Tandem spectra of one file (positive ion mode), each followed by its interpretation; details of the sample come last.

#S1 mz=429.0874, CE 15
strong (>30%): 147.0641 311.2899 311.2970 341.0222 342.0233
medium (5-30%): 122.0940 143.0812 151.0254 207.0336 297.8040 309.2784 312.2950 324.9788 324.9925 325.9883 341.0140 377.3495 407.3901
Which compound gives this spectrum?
Fragments with one fitting formula: 143.0812 C6H11N2O2+. Formula: undetermined. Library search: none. The spectrum may be mixed. Retention time: 0.6 min.

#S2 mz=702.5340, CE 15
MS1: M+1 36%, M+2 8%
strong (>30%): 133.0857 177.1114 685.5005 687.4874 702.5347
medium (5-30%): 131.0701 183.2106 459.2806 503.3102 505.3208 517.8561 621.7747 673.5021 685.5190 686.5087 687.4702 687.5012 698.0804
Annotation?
Tentative composition C35H76NO12+. Retention time: 1.5 min.

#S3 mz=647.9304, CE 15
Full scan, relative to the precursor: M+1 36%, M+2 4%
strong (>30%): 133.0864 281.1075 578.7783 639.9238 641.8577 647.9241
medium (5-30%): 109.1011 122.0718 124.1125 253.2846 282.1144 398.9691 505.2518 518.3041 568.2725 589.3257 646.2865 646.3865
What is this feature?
Fragments with one fitting formula: 133.0864 C6H13O3+, 124.1125 C8H14N+, 109.1011 C8H13+. Formula: undetermined. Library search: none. Retention time: 1.5 min.

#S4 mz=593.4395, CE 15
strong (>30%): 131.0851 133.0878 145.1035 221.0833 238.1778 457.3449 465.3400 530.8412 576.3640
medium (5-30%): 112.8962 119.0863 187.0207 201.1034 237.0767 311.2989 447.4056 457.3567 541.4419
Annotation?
Fragments with one fitting formula: 131.0851 C10H11+, 119.0863 C9H11+. Formula: undetermined. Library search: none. The spectrum may be mixed. Retention time: 1.5 min.

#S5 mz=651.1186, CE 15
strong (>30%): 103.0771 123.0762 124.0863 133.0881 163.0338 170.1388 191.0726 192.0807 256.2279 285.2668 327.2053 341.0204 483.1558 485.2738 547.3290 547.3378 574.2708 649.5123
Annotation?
Fragments with one fitting formula: 124.0863 C6H10N3+. Formula: undetermined. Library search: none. The spectrum may be mixed. Retention time: 1.8 min.

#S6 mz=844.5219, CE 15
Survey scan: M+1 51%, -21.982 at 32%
strong (>30%): 785.4512 [C43H71KO8P+ (loss of C3H9N)] 844.5234 [C46H80KNO8P+ precursor]
medium (5-30%): 184.0739 661.4577 786.4525 787.4610
weak (<5%): 162.9557 [C2H5KO4P+] 662.4622 788.4525 788.4688
Identity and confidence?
Tentatively the lipid PC 38:6 (C46H80NO8P, [M+K]+). Another ion of the same compound would help confirm this. Confidence 0.69. Retention time: 3.0 min.

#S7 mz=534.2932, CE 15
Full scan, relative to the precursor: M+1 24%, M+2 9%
strong (>30%): 104.1070 [C5H14NO+] 475.2202 [C21H41KO7P+ (loss of C3H9N)] 534.2939 [C24H50KNO7P+ precursor]
medium (5-30%): 148.0043 476.2246 477.2198 484.2494 502.2591 520.2654
weak (<5%): 105.1105 281.0525
What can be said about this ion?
Probably LPC 16:0, C24H50NO7P, as [M+K]+. Confidence 0.83. Retention time: 4.7 min.

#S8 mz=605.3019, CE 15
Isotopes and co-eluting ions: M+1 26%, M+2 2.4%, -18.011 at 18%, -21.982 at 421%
strong (>30%): 155.0106 269.2268 [C20H29+] 270.2300 271.2385 287.2367 [C20H31O+] 288.2401 289.2495 [C18H34NaO+] 363.2895 [C23H39O3+]
medium (5-30%): 105.0701 [C8H9+] 120.0905 131.0862 [C10H11+] 133.1020 [C10H13+] 145.1010 [C11H13+] 199.1483 [C15H19+] 288.2465 [C20H32O+•] 289.2600 362.2810 363.2807
What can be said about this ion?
Tentative composition C27H51NaO11P+. Another ion of the same compound would help confirm this. Confidence 0.68. Retention time: 5.6 min.

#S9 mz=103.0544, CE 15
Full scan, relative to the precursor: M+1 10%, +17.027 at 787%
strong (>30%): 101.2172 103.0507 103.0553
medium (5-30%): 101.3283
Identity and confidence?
Tentative composition C8H7+. Another ion of the same compound would help confirm this. Retention time: 6.6 min.

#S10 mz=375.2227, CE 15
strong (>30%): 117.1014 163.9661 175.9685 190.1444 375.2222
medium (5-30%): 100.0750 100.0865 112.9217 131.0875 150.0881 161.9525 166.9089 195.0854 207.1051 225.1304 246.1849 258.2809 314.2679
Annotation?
Fragments with one fitting formula: 117.1014 C5H13N2O+, 100.0865 C4H10N3+. Formula: undetermined. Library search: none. Retention time: 8.1 min.

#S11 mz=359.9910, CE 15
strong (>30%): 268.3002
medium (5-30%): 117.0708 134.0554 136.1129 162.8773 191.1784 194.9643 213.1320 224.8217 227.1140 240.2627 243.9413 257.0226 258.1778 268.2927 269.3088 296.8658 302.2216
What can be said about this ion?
Fragments with one fitting formula: 136.1129 C9H14N+, 117.0708 C9H9+. Formula: undetermined. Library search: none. The spectrum may be mixed. Retention time: 10.0 min.

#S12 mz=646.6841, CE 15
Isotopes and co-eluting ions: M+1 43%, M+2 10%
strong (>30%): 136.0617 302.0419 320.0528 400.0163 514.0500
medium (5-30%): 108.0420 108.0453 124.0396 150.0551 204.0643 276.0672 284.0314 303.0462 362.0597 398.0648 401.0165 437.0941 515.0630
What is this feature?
Fragments with one fitting formula: 124.0396 C6H6NO2+, 108.0453 C6H6NO+. Formula: undetermined. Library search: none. Retention time: 10.3 min.

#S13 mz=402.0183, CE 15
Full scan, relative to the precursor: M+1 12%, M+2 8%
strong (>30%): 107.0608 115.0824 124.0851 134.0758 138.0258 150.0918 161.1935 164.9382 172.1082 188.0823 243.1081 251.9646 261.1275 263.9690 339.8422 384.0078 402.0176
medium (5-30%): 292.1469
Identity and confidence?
Losses from the precursor: H2O to 384.0078. Fragments with one fitting formula: 150.0918 C9H12NO+, 107.0608 C6H7N2+. Formula: undetermined. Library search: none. Retention time: 10.5 min.

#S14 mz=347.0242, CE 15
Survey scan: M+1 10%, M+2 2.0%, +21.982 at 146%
strong (>30%): 136.0617 186.9115
medium (5-30%): 104.9910 120.9656 128.9545 137.0605 [C8H9O2+] 144.9287 164.9274 249.0472 [C9H10N2NaO5+ (loss of H3PO4)] 267.0541
weak (<5%): 119.0130 135.0191 206.9403 249.0408 288.8590
What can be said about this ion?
Tentative composition C9H13N2NaO9P+. Confidence 0.66. Retention time: 11.4 min.

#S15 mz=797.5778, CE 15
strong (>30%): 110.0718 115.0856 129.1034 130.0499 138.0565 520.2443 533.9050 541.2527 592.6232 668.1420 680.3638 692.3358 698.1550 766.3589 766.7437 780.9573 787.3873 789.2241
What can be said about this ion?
Tentative composition C44H82N2O8P+. Another ion of the same compound would help confirm this. Some main peaks are unassigned, so the spectrum may be mixed. The spectrum may be mixed. Retention time: 13.3 min.

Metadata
Acquired on: Waters SYNAPT G2-S
